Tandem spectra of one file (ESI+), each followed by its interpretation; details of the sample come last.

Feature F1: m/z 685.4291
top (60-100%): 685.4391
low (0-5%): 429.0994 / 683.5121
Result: Tentative composition C42H63NaO4P+. Another ion of the same compound would help confirm this. Retention 499 s.

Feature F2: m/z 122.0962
top (60-100%): 106.0651 [C7H8N+ loss of CH4] / 107.0730
high (25-60%): 108.0803 [C7H10N+ loss of CH2] / 120.0842 / 122.0981 [C8H12N+ precursor]
Result: Tentatively N,N-Dimethylaniline, CN(C)c1ccccc1 (C8H11N, [M+H]+). Retention 491 s.
Structure candidates for C8H11N [M+H]+, most likely first: N,N-Dimethylaniline, CN(C)c1ccccc1 (0.59); 2,4,6-Trimethylpyridine, Cc1cc(C)nc(C)c1 (0.05); not listed (0.36)

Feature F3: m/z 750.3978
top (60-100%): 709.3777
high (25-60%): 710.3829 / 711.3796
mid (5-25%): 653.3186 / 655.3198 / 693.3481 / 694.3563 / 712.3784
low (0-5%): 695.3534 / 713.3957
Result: Tentative formulas, best first: C46H56NO8+ (score 0.13, explains 85%). Retention 489 s.

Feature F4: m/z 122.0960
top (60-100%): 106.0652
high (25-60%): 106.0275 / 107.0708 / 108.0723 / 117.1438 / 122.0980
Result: Likely N,N-Dimethylaniline, CN(C)c1ccccc1 (C8H11N, [M+H]+). Retention 492 s.

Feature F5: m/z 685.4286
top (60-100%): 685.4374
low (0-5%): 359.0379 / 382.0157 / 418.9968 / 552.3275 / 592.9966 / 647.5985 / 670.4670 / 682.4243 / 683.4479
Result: Tentative composition C42H63NaO4P+. Another ion of the same compound would help confirm this. Retention 497 s.

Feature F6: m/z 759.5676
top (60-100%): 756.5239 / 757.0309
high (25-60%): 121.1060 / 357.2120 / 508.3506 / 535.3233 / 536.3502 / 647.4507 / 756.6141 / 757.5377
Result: Tentative composition C44H80NaO8+. This scan alone may not settle the call. Some main peaks are unassigned, so the spectrum may be mixed. Retention 495 s.

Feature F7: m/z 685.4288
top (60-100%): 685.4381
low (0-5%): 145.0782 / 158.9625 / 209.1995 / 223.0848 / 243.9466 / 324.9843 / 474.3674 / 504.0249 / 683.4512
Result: Tentative composition C42H63NaO4P+. Another ion of the same compound would help confirm this. Retention 496 s.

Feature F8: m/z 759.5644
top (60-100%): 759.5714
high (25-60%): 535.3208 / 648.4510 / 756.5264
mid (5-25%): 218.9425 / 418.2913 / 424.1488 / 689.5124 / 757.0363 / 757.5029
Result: Tentative composition C44H80NaO8+. This scan alone may not settle the call. Retention 496 s.

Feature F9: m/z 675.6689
top (60-100%): 321.3161 [C22H41O+] / 338.3442 [C22H44NO+]
high (25-60%): 303.3055 [C22H39+] / 339.3477
mid (5-25%): 111.0811 [C7H11O+] / 121.1011 [C9H13+] / 123.1164 [C9H15+] / 135.1160 [C10H15+] / 184.1707 [C11H22NO+] / 322.3163
Result: Tentatively the lipid FA 22:1 amide (C22H43NO, [2M+H]+). Another ion of the same compound would help confirm this. Retention 497 s.

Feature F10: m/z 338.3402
top (60-100%): 97.0648 [C6H9O+] / 105.0710 [C8H9+] / 107.0863 [C8H11+] / 109.1014 [C8H13+] / 111.0849 / 114.0914 [C6H12NO+] / 121.1029 [C9H13+] / 125.0968 [C8H13O+] / 135.1175 [C10H15+] / 149.1345 [C11H17+ loss of C11H27NO]
Result: Tentatively the lipid FA 22:1 amide (C22H43NO, [M+H]+). Retention 497 s.

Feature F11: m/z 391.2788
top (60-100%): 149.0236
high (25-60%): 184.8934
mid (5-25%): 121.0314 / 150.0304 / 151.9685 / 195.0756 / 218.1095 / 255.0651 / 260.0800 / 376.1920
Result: Ion formula C24H39O4+; adduct and structure open. This scan alone may not settle the call. Retention 488 s.

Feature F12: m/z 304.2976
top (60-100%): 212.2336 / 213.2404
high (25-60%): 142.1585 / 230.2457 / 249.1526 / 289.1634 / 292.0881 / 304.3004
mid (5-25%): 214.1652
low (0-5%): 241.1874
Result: Ion formula C21H38N+; adduct and structure open. This scan alone may not settle the call. Some main peaks are unassigned, so the spectrum may be mixed. Retention 489 s.

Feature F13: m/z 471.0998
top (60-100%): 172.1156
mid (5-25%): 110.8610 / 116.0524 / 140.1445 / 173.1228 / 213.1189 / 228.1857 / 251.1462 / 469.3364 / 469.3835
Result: By mass alone: 140.1445 C9H18N+. Retention 499 s.

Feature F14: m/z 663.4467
top (60-100%): 495.2690 [C30H40O4P+ loss of C12H24]
high (25-60%): 383.1441 [C22H24O4P+] / 439.2056 [C26H32O4P+] / 551.3314 [C34H48O4P+ loss of C8H16] / 552.3323 / 661.4661
mid (5-25%): 384.1481 / 496.2770 / 553.3415 [C34H50O4P+ loss of C8H14] / 607.3979 [C38H56O4P+ loss of C4H8]
Result: Ion formula C42H64O4P+; adduct and structure open. This scan alone may not settle the call. Retention 499 s.
Structure candidates for C42H63O4P [M+H]+, most likely first: Tris(2,4-di-tert-butylphenyl)phosphate, CC(C)(C)c1ccc(OP(=O)(Oc2ccc(C(C)(C)C)cc2C(C)(C)C)Oc2ccc(C(C)(C)C)cc2C(C)(C)C)c(C(C)(C)C)c1 (0.17); tris(2,5-ditert-butylphenyl) phosphate, CC(C)(C)c1ccc(C(C)(C)C)c(OP(=O)(Oc2cc(C(C)(C)C)ccc2C(C)(C)C)Oc2cc(C(C)(C)C)ccc2C(C)(C)C)c1 (0.03); not listed (0.80)

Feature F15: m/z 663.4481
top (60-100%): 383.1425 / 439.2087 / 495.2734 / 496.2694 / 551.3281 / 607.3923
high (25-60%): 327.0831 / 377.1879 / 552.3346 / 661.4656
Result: Tentative composition C42H64O4P+. Retention 498 s.

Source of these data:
MS platform: maXis
Method: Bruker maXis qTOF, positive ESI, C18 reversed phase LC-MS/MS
Material: natural product library compound MLS001140519
Run type: standard
Project: NIH Natural Products Library
